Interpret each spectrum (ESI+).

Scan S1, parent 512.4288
99.0445:72 "C5H7O2+";101.0613:19;105.0702:20 "C8H9+";113.0599:54 "C6H9O2+";133.1002:91 "C10H13+";147.1175:32;165.1268:20 "C11H17O+";175.1122:74 "C12H15O+";193.1217:100 "C12H17O2+";211.1317:91 "C12H19O3+".
-> Ion formula probably C30H58NO5+. Confidence 0.61. It comes off at 10.3 min.

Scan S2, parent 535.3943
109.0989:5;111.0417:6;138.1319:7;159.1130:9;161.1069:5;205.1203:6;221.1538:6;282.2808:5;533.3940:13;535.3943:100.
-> Ion formula probably C30H56NaO6+. This ion alone may not settle the call. It comes off at 10.3 min.

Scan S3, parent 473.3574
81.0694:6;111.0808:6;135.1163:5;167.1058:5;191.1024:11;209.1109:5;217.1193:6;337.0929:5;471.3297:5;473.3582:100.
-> Ion formula probably C28H50NaO4+. This ion alone may not settle the call. It comes off at 10.3 min.

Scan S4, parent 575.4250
227.1856:3;261.1114:4;317.1731:13 "C17H26NaO4+";318.1741:3;319.1868:100 "C17H28NaO4+";320.1903:19;321.1917:3;365.1324:6;573.4130:8;575.4260:40 "C33H60NaO6+ precursor".
-> Ion formula probably C33H60NaO6+. This scan alone may not settle the call. Confidence 0.75. It comes off at 10.3 min.

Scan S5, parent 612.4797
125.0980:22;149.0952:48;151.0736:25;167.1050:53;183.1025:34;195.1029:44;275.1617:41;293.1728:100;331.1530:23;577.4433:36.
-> Ion formula probably C35H66NO7+. It comes off at 10.4 min.

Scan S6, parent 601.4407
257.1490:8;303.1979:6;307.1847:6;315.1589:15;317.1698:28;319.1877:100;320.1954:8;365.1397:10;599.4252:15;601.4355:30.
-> Ion formula probably C37H61O6+. This scan alone may not settle the call. It comes off at 10.4 min.

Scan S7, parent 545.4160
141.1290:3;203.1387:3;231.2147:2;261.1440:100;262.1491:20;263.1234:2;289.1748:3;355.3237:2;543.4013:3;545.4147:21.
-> Ion formula probably C32H58NaO5+. This scan alone may not settle the call. It comes off at 10.4 min.

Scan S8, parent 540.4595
107.0868:26;121.1035:12;135.1164:12 "C10H15+";139.0754:26 "C8H11O2+";145.0996:19;151.0753:100 "C9H11O2+";161.1296:12;163.1116:66 "C11H15O+";261.1430:14;537.4188:15.
-> Ion formula probably C32H62NO5+. Confidence 0.61. It comes off at 10.4 min.

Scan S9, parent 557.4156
95.0877:12;109.1021:22;147.0392:14;149.1299:11;163.1112:12 "C11H15O+";209.1176:13 "C12H17O3+";273.1434:12;301.1769:100 "C17H26NaO3+";302.1818:16;557.4163:32.
-> Ion formula probably C33H58NaO5+. Confidence 0.60. It comes off at 10.5 min.

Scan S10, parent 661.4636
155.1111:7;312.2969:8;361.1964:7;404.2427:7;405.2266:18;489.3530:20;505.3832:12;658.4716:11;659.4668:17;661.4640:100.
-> Not annotated. It comes off at 10.5 min.

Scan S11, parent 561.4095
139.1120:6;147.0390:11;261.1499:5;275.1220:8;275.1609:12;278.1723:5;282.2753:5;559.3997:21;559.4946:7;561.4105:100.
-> Ion formula probably C32H58NaO6+. This scan alone may not settle the call. It comes off at 10.5 min.

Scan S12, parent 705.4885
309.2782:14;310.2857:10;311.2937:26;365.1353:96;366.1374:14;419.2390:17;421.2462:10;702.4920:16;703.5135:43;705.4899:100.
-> No annotation. It comes off at 10.5 min.

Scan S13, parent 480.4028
81.0692:9 "C6H9+";91.0605:9;93.0699:8 "C7H9+";111.0434:100 "C6H7O2+";112.0468:16;133.0661:9;133.1006:53 "C10H13+";143.0878:8;161.0963:66 "C11H13O+";179.1045:26.
-> Ion formula probably C29H54NO4+. This scan alone may not settle the call. Confidence 0.80. It comes off at 10.5 min.

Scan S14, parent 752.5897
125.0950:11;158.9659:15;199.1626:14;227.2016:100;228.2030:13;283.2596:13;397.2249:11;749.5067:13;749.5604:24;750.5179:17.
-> Ion formula probably C40H82NO11+. This scan alone may not settle the call. It comes off at 10.5 min.

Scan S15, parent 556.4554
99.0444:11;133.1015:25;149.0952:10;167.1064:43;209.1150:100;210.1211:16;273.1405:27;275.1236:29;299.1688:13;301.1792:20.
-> Low-mass fragments fit 133.1015 C10H13+, 99.0444 C5H7O2+. It comes off at 10.5 min.

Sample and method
Sample origin: Homo sapiens
Acquired on: maXis
Study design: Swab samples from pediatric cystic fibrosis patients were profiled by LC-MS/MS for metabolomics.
Method: maXis LC-MS/MS
Clinical group: pediatric cystic fibrosis
Title: Pediatric CF samples
